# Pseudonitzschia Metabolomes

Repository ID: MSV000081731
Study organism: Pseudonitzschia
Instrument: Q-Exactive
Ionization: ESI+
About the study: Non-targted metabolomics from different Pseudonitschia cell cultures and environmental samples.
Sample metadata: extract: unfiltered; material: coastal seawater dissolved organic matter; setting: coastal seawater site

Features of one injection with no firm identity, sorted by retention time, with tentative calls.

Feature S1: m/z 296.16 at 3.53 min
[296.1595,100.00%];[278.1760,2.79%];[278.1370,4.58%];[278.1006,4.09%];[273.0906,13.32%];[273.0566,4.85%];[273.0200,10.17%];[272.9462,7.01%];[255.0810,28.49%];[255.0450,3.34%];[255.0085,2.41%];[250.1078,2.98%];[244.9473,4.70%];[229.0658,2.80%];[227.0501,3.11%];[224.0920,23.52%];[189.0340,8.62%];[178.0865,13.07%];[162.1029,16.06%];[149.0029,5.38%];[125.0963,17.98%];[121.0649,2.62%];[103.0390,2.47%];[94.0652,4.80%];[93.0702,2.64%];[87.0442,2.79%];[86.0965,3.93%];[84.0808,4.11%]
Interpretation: By mass alone: 162.1029 C9H12N3+, 125.0963 C8H13O+, 121.0649 C8H9O+, 103.0390 C4H7O3+, 94.0652 C6H8N+, 93.0702 C7H9+, 87.0442 C4H7O2+, 86.0965 C5H12N+, 84.0808 C5H10N+.

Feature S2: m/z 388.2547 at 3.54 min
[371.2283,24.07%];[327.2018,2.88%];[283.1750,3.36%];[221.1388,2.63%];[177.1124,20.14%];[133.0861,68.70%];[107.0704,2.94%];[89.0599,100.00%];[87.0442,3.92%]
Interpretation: By mass alone: 133.0861 C6H13O3+, 89.0599 C4H9O2+. Commonly read as 133.0861 (polyethylene glycol unit), 89.0599 (polyethylene glycol unit), though other structures fit.

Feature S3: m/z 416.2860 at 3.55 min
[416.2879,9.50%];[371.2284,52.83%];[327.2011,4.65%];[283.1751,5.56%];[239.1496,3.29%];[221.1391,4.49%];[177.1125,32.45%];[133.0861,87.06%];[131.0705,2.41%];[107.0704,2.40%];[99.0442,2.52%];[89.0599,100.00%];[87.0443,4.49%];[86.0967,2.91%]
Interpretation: By mass alone: 133.0861 C6H13O3+, 89.0599 C4H9O2+. Commonly read as 133.0861 (polyethylene glycol unit), 89.0599 (polyethylene glycol unit), though other structures fit.
